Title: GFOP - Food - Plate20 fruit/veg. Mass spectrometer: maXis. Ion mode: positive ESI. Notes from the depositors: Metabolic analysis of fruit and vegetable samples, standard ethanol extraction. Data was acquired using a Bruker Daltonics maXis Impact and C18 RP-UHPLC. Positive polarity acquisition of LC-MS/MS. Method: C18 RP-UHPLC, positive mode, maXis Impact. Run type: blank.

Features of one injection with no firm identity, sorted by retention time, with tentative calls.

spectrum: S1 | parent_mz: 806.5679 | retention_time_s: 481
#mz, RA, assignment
806.5710, 999, precursor
146.9820, 694, C2H5NaO4P+
747.4879, 525, C41H73NaO8P+ (loss of C3H9N)
623.5014, 420, 
624.5043, 210, 
601.5190, 196, 
748.4971, 185, C41H74NaO8P+•
184.0745, 116, 
551.4980, 113, 
602.5233, 104, 
749.5018, 69, 
575.5103, 52, 
86.0966, 51, C5H12N+
263.2365, 49, C18H31O+
804.5514, 47, 
504.3455, 45, 
Annotation: Tentative composition C44H82NNaO8P+. Class: Glycerophospholipids. (p = 0.74)

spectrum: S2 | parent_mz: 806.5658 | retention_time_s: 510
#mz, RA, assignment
806.5674, 999, precursor
146.9816, 945, C2H5NaO4P+
747.4955, 662, C41H73NaO8P+ (loss of C3H9N)
623.4997, 539, 
184.0736, 350, 
748.4976, 343, C41H74NaO8P+•
624.5063, 321, C35H72NNaO4P+
601.5195, 314, 
551.5021, 129, 
602.5232, 121, 
575.5096, 105, 
749.4982, 87, 
625.5101, 80, 
164.9917, 79, C2H7NaO5P+
206.0244, 69, 
86.0978, 47, 
804.5521, 44, 
465.2400, 40, C23H39NaO6P+
576.5169, 40, 
502.3331, 36, 
745.4728, 35, 
622.4863, 34, 
603.5303, 31, 
147.9852, 31, 
97.1010, 30, 
263.2389, 30, 
621.4765, 28, 
Annotation: Tentative composition C44H82NNaO8P+. (p = 0.74)

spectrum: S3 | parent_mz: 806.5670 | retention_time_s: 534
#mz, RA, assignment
806.5682, 999, precursor
146.9821, 886, C2H5NaO4P+
747.4947, 681, C41H73NaO8P+ (loss of C3H9N)
623.5016, 677, 
184.0736, 364, 
748.4987, 292, 
624.5028, 256, 
601.5226, 253, 
602.5200, 118, 
749.4944, 93, C40H73NNaO8P+•
625.5081, 81, 
575.5039, 53, 
804.5498, 53, 
86.0965, 49, C5H12N+
745.4786, 45, 
164.9927, 37, C2H7NaO5P+
465.2375, 35, 
265.2554, 33, 
206.0199, 32, 
551.5068, 30, 
603.5248, 28, 
601.4513, 26, 
502.3270, 26, 
751.5333, 25, 
599.5035, 25, 
621.4836, 21, 
605.5452, 21, 
467.2604, 20, 
626.5089, 20, 
750.5043, 19, 
263.2340, 19, 
Annotation: Tentative composition C44H82NNaO8P+. Class: Glycerophospholipids. (p = 0.74)

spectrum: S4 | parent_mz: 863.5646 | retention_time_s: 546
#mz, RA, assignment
603.5350, 999, C39H71O4+
604.5389, 404, 
283.0191, 344, 
605.5414, 84, 
860.5340, 71, 
577.5212, 69, C37H69O4+
601.5245, 67, 
578.5286, 57, 
806.5689, 55, 
284.0219, 53, 
859.5287, 44, 
807.5690, 35, 
341.3068, 32, 
265.2524, 31, 
267.2747, 30, 
604.4549, 27, 
123.1171, 27, 
861.5241, 24, 
602.5176, 23, 
135.1178, 23, 
599.5067, 21, 
Annotation: Likely formula C45H83O13P ([M+H]+, ion C45H84O13P+). (p = 0.80)

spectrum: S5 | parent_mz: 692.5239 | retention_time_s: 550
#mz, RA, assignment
282.2788, 999, C18H36NO+
283.2848, 187, 
313.2741, 155, C19H37O3+
575.5001, 79, 
551.5023, 69, C35H67O4+
120.9665, 51, 
599.5017, 49, 
573.4911, 47, 
595.4696, 44, C32H68O7P+ (loss of C5H7NO)
597.4861, 40, C32H70O7P+ (loss of C5H5NO)
314.2793, 36, 
Annotation: Tentatively LNAPE 16:0/N-16:0, CCCCCCCCCCCCCCCC(=O)NCCOP(=O)(O)OCC(O)COC(=O)CCCCCCCCCCCCCCC or a related isomer (C37H74NO8P, [M+H]+). Class: Glycerophospholipids. (p = 0.55).
Candidates for C37H74NO8P [M+H]+, with the chance of each: LNAPE 16:0/N-16:0, CCCCCCCCCCCCCCCC(=O)NCCOP(=O)(O)OCC(O)COC(=O)CCCCCCCCCCCCCCC, p=0.55; something else, p=0.45

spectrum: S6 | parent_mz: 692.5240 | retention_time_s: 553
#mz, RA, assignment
282.2805, 999, C18H36NO+
283.2824, 214, 
313.2770, 111, C22H35N+•
595.4706, 57, C32H68O7P+ (loss of C5H7NO)
575.5043, 48, 
597.4918, 44, 
574.4884, 41, 
551.4949, 39, 
599.4965, 32, 
Annotation: Tentatively LNAPE 16:0/N-16:0, CCCCCCCCCCCCCCCC(=O)NCCOP(=O)(O)OCC(O)COC(=O)CCCCCCCCCCCCCCC or a related isomer (C37H74NO8P, [M+H]+). (p = 0.56).
Candidates for C37H74NO8P [M+H]+, with the chance of each: LNAPE 16:0/N-16:0, CCCCCCCCCCCCCCCC(=O)NCCOP(=O)(O)OCC(O)COC(=O)CCCCCCCCCCCCCCC, p=0.56; something else, p=0.44

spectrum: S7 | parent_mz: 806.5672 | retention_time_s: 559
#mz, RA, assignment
806.5670, 999, precursor
146.9817, 816, C2H5NaO4P+
184.0735, 727, 
623.5019, 626, 
747.4935, 596, C41H73NaO8P+ (loss of C3H9N)
601.5189, 277, 
748.4963, 244, 
624.5045, 243, 
602.5212, 94, 
749.5015, 74, 
625.5060, 69, 
86.0965, 60, C5H12N+
463.2232, 37, C23H37NaO6P+
164.9926, 37, C2H7NaO5P+
603.5248, 32, 
204.0431, 30, 
185.0765, 26, 
232.0730, 22, 
804.5479, 18, 
623.4101, 18, 
147.9869, 17, 
Annotation: Tentative composition C44H82NNaO8P+. Class: Glycerophospholipids. (p = 0.74)

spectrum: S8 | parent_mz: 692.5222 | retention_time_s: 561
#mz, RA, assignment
282.2793, 999, C18H36NO+
283.2823, 217, 
313.2759, 100, C22H35N+•
595.4733, 61, 
551.5064, 44, C35H67O4+
575.5040, 40, 
597.4805, 37, 
284.2919, 28, 
314.2714, 23, 
Annotation: Tentatively LNAPE 16:0/N-16:0, CCCCCCCCCCCCCCCC(=O)NCCOP(=O)(O)OCC(O)COC(=O)CCCCCCCCCCCCCCC or a related isomer (C37H74NO8P, [M+H]+). Class: Glycerophospholipids. (p = 0.56).
Candidates for C37H74NO8P [M+H]+, with the chance of each: LNAPE 16:0/N-16:0, CCCCCCCCCCCCCCCC(=O)NCCOP(=O)(O)OCC(O)COC(=O)CCCCCCCCCCCCCCC, p=0.56; something else, p=0.44

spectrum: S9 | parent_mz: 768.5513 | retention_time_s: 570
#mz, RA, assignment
184.0731, 999, 
629.5494, 827, C41H73O4+
630.5535, 325, 
195.0030, 304, 
768.5507, 253, precursor
146.9825, 224, 
585.4839, 146, C38H65O4+
709.4758, 107, C40H70O8P+ (loss of C3H9N)
563.5036, 82, C36H67O4+
586.4899, 73, 
765.6423, 61, 
631.5562, 53, 
710.4852, 51, 
304.2613, 48, 
575.4976, 47, 
601.5212, 39, 
573.4831, 38, 
597.4876, 36, 
185.0759, 33, 
576.5028, 31, 
603.5345, 31, 
599.4988, 29, 
95.0858, 26, 
574.4901, 26, 
295.2979, 25, 
369.3391, 22, 
335.2588, 21, 
764.6307, 21, 
121.1017, 20, 
Annotation: Likely formula C43H78NO8P ([M+H]+, ion C43H79NO8P+). Class: Glycerophospholipids. (p = 0.74)

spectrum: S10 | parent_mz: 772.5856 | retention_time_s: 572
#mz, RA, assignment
184.0733, 999, 
629.5510, 390, C41H73O4+
630.5554, 184, 
195.0024, 127, 
772.5908, 74, precursor
185.0756, 51, 
601.5198, 50, C39H69O4+
146.9809, 42, 
769.5508, 30, 
575.5042, 30, 
769.4987, 30, 
631.5548, 26, 
204.0425, 24, 
770.5067, 20, 
Annotation: Tentative composition C43H83NO8P+.

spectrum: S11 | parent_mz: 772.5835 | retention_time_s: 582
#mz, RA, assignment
184.0736, 999, 
629.5510, 274, C41H73O4+
772.5865, 128, precursor
630.5536, 108, 
195.0022, 83, 
185.0755, 61, 
769.5003, 38, 
601.5186, 36, 
710.4843, 25, 
575.5054, 24, 
631.5622, 23, 
146.9813, 22, 
770.5646, 21, 
124.9981, 20, 
Annotation: Tentative composition C43H83NO8P+.

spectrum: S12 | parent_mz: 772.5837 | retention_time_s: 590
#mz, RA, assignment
184.0733, 999, 
772.5845, 105, precursor
629.5507, 100, C41H73O4+
185.0763, 52, 
195.0039, 50, C5H8O6P+
630.5545, 48, 
Annotation: Tentative composition C43H83NO8P+. (p = 0.67)

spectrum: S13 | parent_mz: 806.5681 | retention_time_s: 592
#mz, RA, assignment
184.0734, 999, 
806.5690, 890, precursor
146.9816, 619, C2H5NaO4P+
747.4949, 505, C41H73NaO8P+ (loss of C3H9N)
623.5008, 490, 
748.4990, 227, 
601.5186, 212, 
624.5023, 198, 
749.5058, 82, C41H75NaO8P+ (loss of C3H7N)
602.5234, 80, 
86.0963, 60, C5H12N+
575.5004, 46, 
625.5125, 33, 
185.0775, 31, 
204.0423, 31, 
164.9921, 31, 
463.2236, 28, 
206.0189, 25, 
603.5180, 25, 
577.5161, 24, 
Annotation: Tentative composition C44H82NNaO8P+. Class: Glycerophospholipids. (p = 0.74)

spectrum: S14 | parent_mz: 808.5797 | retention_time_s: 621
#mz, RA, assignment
146.9822, 999, C2H5NaO4P+
808.5795, 911, precursor
184.0735, 580, 
625.5158, 513, 
806.5562, 512, 
749.5055, 502, C41H75NaO8P+ (loss of C3H9N)
623.5095, 333, 
747.4950, 303, 
750.5128, 210, C41H76NaO8P+•
626.5198, 182, 
601.5208, 176, 
603.5349, 147, 
751.5214, 145, C41H77NaO8P+ (loss of C3H7N)
708.5508, 88, 
748.5072, 86, 
627.5333, 83, 
624.5074, 77, 
164.9907, 70, 
605.5541, 70, 
265.2549, 66, 
86.0949, 56, 
206.0206, 53, 
602.5174, 51, 
577.5188, 49, 
727.5776, 47, 
575.5033, 46, 
805.5461, 43, 
463.2139, 40, 
709.5865, 40, 
726.5759, 40, 
505.3525, 39, 
Annotation: Tentative composition C44H84NNaO8P+. Another ion of the same compound would help confirm this. (p = 0.55)

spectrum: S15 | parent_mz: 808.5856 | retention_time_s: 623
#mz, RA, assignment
146.9820, 999, C2H5NaO4P+
808.5793, 828, precursor
749.5072, 586, C41H75NaO8P+ (loss of C3H9N)
806.5526, 455, 
184.0738, 451, 
625.5157, 442, 
603.5386, 269, 
750.5096, 257, 
623.5012, 216, 
747.4911, 216, 
626.5143, 196, 
601.5178, 156, 
604.5434, 114, 
748.5005, 104, 
627.5310, 96, 
624.5076, 90, 
751.5200, 80, C41H77NaO8P+ (loss of C3H7N)
86.0962, 68, C5H12N+
805.5848, 66, 
602.5199, 62, 
504.3406, 60, C24H52NNaO6P+
573.4958, 52, 
467.2569, 46, 
577.5424, 44, 
575.5132, 43, 
206.0244, 41, 
526.3259, 40, 
396.2885, 40, 
164.9869, 38, 
606.5501, 37, 
Annotation: Tentative composition C44H84NNaO8P+. Class: Glycerophospholipids. A better scan would help confirm this. (p = 0.85)

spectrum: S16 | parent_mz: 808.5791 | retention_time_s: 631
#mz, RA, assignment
808.5812, 999, precursor
146.9820, 719, C2H5NaO4P+
749.5126, 542, C41H75NaO8P+ (loss of C3H9N)
625.5157, 438, 
184.0744, 365, 
603.5338, 295, 
806.5502, 258, 
750.5151, 228, 
626.5200, 193, 
751.5159, 110, 
747.4927, 110, 
604.5324, 95, C38H70NO4+
623.4977, 93, 
467.2496, 83, 
805.5790, 81, 
708.5519, 75, 
86.0959, 73, C5H12N+
627.5212, 51, 
601.5192, 48, 
266.2554, 47, 
624.5009, 47, 
95.0871, 46, 
164.9965, 45, 
265.2484, 44, C16H34NaO+
568.3091, 43, 
575.5045, 39, 
805.5170, 33, 
748.4921, 32, 
752.5268, 32, 
Annotation: Composition C44H84NNaO8P+; not identified further. Class: Glycerophospholipids. (p = 0.95)
